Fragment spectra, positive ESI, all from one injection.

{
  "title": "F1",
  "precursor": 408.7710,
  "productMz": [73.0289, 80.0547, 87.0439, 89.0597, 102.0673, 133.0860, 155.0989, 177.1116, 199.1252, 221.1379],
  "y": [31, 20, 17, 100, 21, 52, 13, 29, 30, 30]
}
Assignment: Fragments with one fitting formula: 133.0860 C6H13O3+, 89.0597 C4H9O2+, 87.0439 C4H7O2+, 73.0289 C3H5O2+. The spectrum may be mixed. Elutes at 504 s. Collision energy 30.

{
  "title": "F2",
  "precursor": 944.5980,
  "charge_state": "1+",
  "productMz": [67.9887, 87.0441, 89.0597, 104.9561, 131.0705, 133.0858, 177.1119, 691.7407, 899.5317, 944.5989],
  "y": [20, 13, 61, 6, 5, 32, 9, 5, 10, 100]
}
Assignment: Ion formula probably C42H90NO21+. Confidence 0.61. Elutes at 505 s. Collision energy 30.
Peaks:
- 67.9887: C3O2+•
- 87.0441: C4H7O2+
- 89.0597: C4H9O2+
- 131.0705: C6H11O3+
- 133.0858: C6H13O3+
- 177.1119: C8H17O4+
- 944.5989: precursor

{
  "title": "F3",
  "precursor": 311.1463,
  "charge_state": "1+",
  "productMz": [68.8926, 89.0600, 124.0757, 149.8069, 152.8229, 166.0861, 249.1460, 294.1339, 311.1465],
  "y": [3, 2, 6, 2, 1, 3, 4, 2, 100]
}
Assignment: The ion is C14H24NaO6+. Another ion of the same compound would help confirm this. Elutes at 479 s. Collision energy 30.

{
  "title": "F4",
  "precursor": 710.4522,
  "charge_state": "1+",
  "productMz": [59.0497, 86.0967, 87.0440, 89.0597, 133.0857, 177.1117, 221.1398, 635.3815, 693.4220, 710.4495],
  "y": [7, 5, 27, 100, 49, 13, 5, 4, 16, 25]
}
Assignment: Likely formula C31H64O16 ([M+NH4]+, ion C31H68NO16+). Class: Organooxygen compounds. Confidence 0.84. Elutes at 484 s. Collision energy 30.
Peaks:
- 59.0497: C3H7O+
- 87.0440: C4H7O2+
- 89.0597: C4H9O2+
- 133.0857: C6H13O3+
- 177.1117: C8H17O4+
- 635.3815: C28H59O15+ (loss of C3H9NO)
- 710.4495: precursor
Candidates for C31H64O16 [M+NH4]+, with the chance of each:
- COCCOCCOCCOCCOCCOCCOCCOCCOCCOCCOCCOCCOCCOCCOCCO 0.15
- OCCOCCOCCOCCOCCOCCOCCCOCCOCCOCCOCCOCCOCCOCCOCCO (in silico) 0.03
- CC(COCCOCCOCCOCCOCCOCCOCCO)OCCOCCOCCOCCOCCOCCOCCO (in silico) 0.03
- OCCOCCOCCOCCOCCOCCOCCOCCCOCCOCCOCCOCCOCCOCCOCCO (in silico) 0.03
- not listed 0.76

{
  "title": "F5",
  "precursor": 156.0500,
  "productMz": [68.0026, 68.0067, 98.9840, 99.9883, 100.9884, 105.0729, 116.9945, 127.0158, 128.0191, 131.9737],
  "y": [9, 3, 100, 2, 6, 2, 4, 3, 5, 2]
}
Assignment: Likely Diethyl hydrogen phosphate, CCOP(=O)(O)OCC (C4H11O4P, [M+H]+). Class: Organic phosphoric acids and derivatives. What was isolated is the M+1 isotope of that ion. Confidence 0.83. Elutes at 516 s. Collision energy 30.

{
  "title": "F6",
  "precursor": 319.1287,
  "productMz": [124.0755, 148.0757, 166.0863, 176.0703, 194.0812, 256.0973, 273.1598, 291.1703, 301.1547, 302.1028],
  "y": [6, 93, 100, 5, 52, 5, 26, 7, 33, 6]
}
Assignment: Ion formula probably C16H19N2O5+. Confidence 0.59. The spectrum may be mixed. Elutes at 524 s. Collision energy 30.
Peaks:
- 124.0755: C7H10NO+ (loss of C9H9NO4)
- 148.0757: C9H10NO+ (loss of C7H9NO4)
- 166.0863: C9H12NO2+ (loss of C7H7NO3)
- 176.0703: C10H10NO2+ (loss of C6H9NO3)
- 194.0812: C10H12NO3+ (loss of C6H7NO2)
- 256.0973: C15H14NO3+ (loss of CH5NO2)
- 302.1028: C16H16NO5+ (loss of NH3)

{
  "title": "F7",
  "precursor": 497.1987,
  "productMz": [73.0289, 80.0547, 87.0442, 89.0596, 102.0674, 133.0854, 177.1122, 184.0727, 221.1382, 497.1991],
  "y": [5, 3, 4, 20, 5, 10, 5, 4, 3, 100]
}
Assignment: Fragments with one fitting formula: 89.0596 C4H9O2+, 87.0442 C4H7O2+, 73.0289 C3H5O2+. Elutes at 533 s. Collision energy 30.

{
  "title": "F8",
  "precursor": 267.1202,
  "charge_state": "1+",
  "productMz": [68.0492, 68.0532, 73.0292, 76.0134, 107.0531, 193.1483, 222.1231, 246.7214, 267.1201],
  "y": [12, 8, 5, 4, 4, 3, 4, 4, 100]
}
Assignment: Ion formula probably C12H20NaO5+. Another ion of the same compound would help confirm this. Elutes at 506 s. Collision energy 30.

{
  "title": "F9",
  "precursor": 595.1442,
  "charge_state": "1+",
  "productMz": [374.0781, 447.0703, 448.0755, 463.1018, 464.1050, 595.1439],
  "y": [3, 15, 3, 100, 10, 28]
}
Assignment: Ion formula probably C30H27O13+. Confidence 0.84. Elutes at 502 s. Collision energy 30.
Peaks:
- 447.0703: C24H15O9+ (loss of C6H12O4)
- 463.1018: C25H19O9+ (loss of C5H8O4)
- 595.1439: precursor

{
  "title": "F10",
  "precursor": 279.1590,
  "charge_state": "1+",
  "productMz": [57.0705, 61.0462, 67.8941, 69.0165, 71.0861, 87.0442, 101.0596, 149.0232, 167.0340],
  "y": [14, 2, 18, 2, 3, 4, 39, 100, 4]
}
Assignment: [M+H]+ of C16H22O4; best candidate, uncertain: MEHP, CCCCC(CC)COC(=O)c1ccccc1C(=O)O. Class: Benzene and substituted derivatives. Confidence 0.64. Elutes at 528 s. Collision energy 30.
Peaks:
- 57.0705: C4H9+
- 87.0442: C4H7O2+ (loss of C12H16O2)
- 101.0596: C5H9O2+ (loss of C11H14O2)
- 149.0232: C8H5O3+ (loss of C8H18O)
- 167.0340: C8H7O4+ (loss of C8H16)
Candidates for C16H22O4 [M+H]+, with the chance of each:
- MEHP, CCCCC(CC)COC(=O)c1ccccc1C(=O)O 0.64
- Dibutyl phthalate, CCCCOC(=O)c1ccccc1C(=O)OCCCC 0.06
- Octyl hydrogen phthalate, CCCCCCCCOC(=O)c1ccccc1C(=O)O 0.05
- Diisobutyl phthalate, CC(C)COC(=O)c1ccccc1C(=O)OCC(C)C 0.05
- not listed 0.20

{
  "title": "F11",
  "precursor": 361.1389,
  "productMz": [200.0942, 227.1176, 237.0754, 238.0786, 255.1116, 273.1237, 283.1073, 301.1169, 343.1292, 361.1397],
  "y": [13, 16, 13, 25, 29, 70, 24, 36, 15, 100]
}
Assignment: Ion formula probably C18H21N2O6+. Confidence 0.65. Elutes at 488 s. Collision energy 30.
Peaks:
- 200.0942: C12H12N2O+•
- 227.1176: C14H15N2O+ (loss of C4H6O5)
- 237.0754: C12H13O5+ (loss of C6H8N2O)
- 255.1116: C15H15N2O2+ (loss of C3H6O4)
- 273.1237: C15H17N2O3+ (loss of C3H4O3)
- 283.1073: C16H15N2O3+ (loss of C2H6O3)
- 301.1169: C16H17N2O4+ (loss of C2H4O2)
- 343.1292: C18H19N2O5+ (loss of H2O)
- 361.1397: precursor

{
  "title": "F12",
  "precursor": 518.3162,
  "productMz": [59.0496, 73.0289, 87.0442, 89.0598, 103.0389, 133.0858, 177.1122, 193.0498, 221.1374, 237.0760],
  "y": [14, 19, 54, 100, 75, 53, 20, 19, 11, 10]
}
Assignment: Likely multiply charged ion. Another ion of the same compound would help confirm this. Confidence 0.90. The spectrum may be mixed. Elutes at 532 s. Collision energy 30.

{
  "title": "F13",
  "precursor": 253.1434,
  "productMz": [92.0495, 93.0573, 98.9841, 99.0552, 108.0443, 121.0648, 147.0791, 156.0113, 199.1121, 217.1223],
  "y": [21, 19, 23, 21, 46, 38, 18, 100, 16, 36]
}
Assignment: Ion formula probably C14H21O4+. Much of the strong signal is not assigned to this ion. Elutes at 479 s. Collision energy 30.

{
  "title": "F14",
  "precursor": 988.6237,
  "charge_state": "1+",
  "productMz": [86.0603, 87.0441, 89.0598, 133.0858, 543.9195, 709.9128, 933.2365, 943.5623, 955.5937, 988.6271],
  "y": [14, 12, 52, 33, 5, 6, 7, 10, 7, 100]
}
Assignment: Ion formula probably C44H94NO22+. Confidence 0.52. Elutes at 513 s. Collision energy 30.
Peaks:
- 87.0441: C4H7O2+
- 89.0598: C4H9O2+
- 133.0858: C6H13O3+
- 988.6271: precursor

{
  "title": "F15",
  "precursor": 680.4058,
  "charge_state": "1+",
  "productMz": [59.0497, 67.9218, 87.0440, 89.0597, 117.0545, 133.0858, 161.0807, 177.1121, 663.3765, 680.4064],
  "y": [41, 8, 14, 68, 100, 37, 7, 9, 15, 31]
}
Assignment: [M+NH4]+ of C29H58O16; best candidate, uncertain: COC(=O)COCCOCCOCCOCCOCCOCCOCCOCCOCCOCCOCCOCCOCCO. Class: Carboxylic acids and derivatives. Confidence 0.66. Elutes at 503 s. Collision energy 30.
Peaks:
- 59.0497: C3H7O+
- 87.0440: C4H7O2+
- 89.0597: C4H9O2+
- 117.0545: C5H9O3+
- 133.0858: C6H13O3+
- 161.0807: C7H13O4+
- 177.1121: C8H17O4+
- 663.3765: C29H59O16+ (loss of NH3)
- 680.4064: precursor
Candidates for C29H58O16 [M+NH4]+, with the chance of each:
- COC(=O)COCCOCCOCCOCCOCCOCCOCCOCCOCCOCCOCCOCCOCCO 0.66
- O=C(O)CCOCCOCCOCCOCCOCCOCCOCCOCCOCCOCCOCCOCCOCCO 0.03
- not listed 0.31

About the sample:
MS platform: Thermo Scientific Q Exactive Plus
